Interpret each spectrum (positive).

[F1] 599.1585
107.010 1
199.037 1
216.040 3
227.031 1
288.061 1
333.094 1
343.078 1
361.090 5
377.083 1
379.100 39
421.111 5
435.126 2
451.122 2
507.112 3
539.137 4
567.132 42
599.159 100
C24H32NaO16+; most likely C24H32O16 as [M+Na]+. No structure assigned. Estimated probability 0.88. Eluted at 142 s.
Assigned peaks: 361.090: C16H18NaO8+; 379.100: C16H20NaO9+; 421.111: C18H22NaO10+; 539.137: C22H28NaO14+ (C2H4O2 lost); 567.132: C23H28NaO15+ (CH4O lost); 599.159: C24H32NaO16+ precursor

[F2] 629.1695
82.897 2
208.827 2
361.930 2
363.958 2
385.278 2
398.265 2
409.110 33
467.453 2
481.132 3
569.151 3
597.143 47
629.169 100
Tentative composition C25H34NaO17+. Estimated probability 0.81. Eluted at 142 s.
Assigned peaks: 409.110: C17H22NaO10+; 481.132: C20H26NaO12+; 569.151: C25H29O15+ (H5NaO2 lost); 597.143: C24H30NaO16+ (CH4O lost); 629.169: C25H34NaO17+ precursor

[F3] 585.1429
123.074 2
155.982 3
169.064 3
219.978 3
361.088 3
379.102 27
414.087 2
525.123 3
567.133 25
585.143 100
C23H30NaO16+; most likely C23H30O16 as [M+Na]+. No structure assigned. This scan alone may not settle the call. Estimated probability 0.79. Eluted at 145 s.
Assigned peaks: 169.064: C12H9O+; 361.088: C16H18NaO8+; 379.102: C18H19O9+; 525.123: C21H26NaO14+ (C2H4O2 lost); 567.133: C23H28NaO15+ (H2O lost); 585.143: C23H30NaO16+ precursor

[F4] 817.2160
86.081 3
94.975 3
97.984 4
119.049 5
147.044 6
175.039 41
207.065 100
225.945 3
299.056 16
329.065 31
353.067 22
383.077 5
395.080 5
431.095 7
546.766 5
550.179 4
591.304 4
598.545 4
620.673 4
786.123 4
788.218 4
[M+H]+ of C38H40O20; a weak lead is 7-O-(6-sinapoylglucosyl)isoorientin, COc1cc(C=CC(=O)OCC2OC(Oc3cc4oc(-c5ccc(O)c(O)c5)cc(=O)c4c(O)c3C3OC(CO)C(O)C(O)C3O)C(O)C(O)C2O)cc(OC)c1O or something close to it. Likely class: Flavonoids. Estimated probability 0.52. Eluted at 146 s.
Ranked candidates for C38H40O20 [M+H]+: 0.27 7-O-(6-sinapoylglucosyl)isoorientin, COc1cc(C=CC(=O)OCC2OC(Oc3cc4oc(-c5ccc(O)c(O)c5)cc(=O)c4c(O)c3C3OC(CO)C(O)C(O)C3O)C(O)C(O)C2O)cc(OC)c1O; 0.73 none of these
Assigned peaks: 119.049: C8H7O+; 147.044: C9H7O2+; 175.039: C10H7O3+; 207.065: C11H11O4+; 329.065: C17H13O7+; 383.077: C20H15O8+

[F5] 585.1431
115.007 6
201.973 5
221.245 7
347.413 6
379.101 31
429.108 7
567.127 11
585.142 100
Tentative composition C23H30NaO16+. This scan alone may not settle the call. Eluted at 151 s.

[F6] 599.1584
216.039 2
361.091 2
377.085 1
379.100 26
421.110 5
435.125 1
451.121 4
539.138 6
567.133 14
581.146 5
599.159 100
C24H32NaO16+; most likely C24H32O16 as [M+Na]+. No structure assigned. Estimated probability 0.89. Eluted at 153 s.
Assigned peaks: 361.091: C18H17O8+; 377.085: C16H18NaO9+; 379.100: C16H20NaO9+; 421.110: C18H22NaO10+; 435.125: C19H24NaO10+; 451.121: C19H24NaO11+; 539.138: C22H28NaO14+ (C2H4O2 lost); 567.133: C23H28NaO15+ (CH4O lost); 581.146: C24H30NaO15+ (H2O lost); 599.159: C24H32NaO16+ precursor

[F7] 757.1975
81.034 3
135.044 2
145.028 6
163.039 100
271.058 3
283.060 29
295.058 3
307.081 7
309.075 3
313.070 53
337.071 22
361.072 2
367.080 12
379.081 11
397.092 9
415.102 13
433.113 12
[M+H]+ of C36H36O18; a weak lead is O=C(C=Cc1ccc(O)c(O)c1)OCC1OC(OC2C(c3c(O)cc4oc(-c5ccc(O)cc5)cc(=O)c4c3O)OC(CO)C(O)C2O)C(O)C(O)C1O or something close to it. Likely class: Flavonoids. Estimated probability 0.53. Eluted at 156 s.
Ranked candidates for C36H36O18 [M+H]+: 0.23 O=C(C=Cc1ccc(O)c(O)c1)OCC1OC(OC2C(c3c(O)cc4oc(-c5ccc(O)cc5)cc(=O)c4c3O)OC(CO)C(O)C2O)C(O)C(O)C1O; 0.08 Isovitexin 7-O-(6'''-caffeoyl)-glucopyranoside, O=C(C=Cc1ccc(O)c(O)c1)OCC1OC(Oc2cc3oc(-c4ccc(O)cc4)cc(=O)c3c(O)c2C2OC(CO)C(O)C(O)C2O)C(O)C(O)C1O; 0.69 none of these
Assigned peaks: 145.028: C9H5O2+; 163.039: C9H7O3+; 283.060: C16H11O5+; 307.081: C15H15O7+; 313.070: C17H13O6+; 337.071: C19H13O6+; 367.080: C20H15O7+; 379.081: C21H15O7+; 397.092: C21H17O8+; 415.102: C21H19O9+; 433.113: C21H21O10+

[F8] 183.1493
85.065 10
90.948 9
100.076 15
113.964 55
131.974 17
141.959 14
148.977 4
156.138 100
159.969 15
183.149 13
C10H19N2O+; most likely C10H18N2O as [M+H]+. No structure assigned. This scan alone may not settle the call. Estimated probability 0.88. Eluted at 175 s.
Assigned peaks: 85.065: C5H9O+ (C5H10N2 lost); 100.076: C5H10NO+ (C5H9N lost); 156.138: C9H18NO+ (HCN lost); 183.149: C10H19N2O+ precursor

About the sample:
Organism or sample type: Cucumis melo
Mass spectrometer: q-exactive
Study design: Melon seeds were treated with Bacillus subtilis 3610 or left untreated, and the metabolome of the resulting adult plants was sampled by part (leaf, stem, root) for 3D molecular cartography. The design compares bacterized and control plants within each plant part.
This injection: time: 45 days plant; material: leaf; treatment: seed bacterization with Bacillus subtilis 3610
Study: Bacterized plants 2 - control and 3610
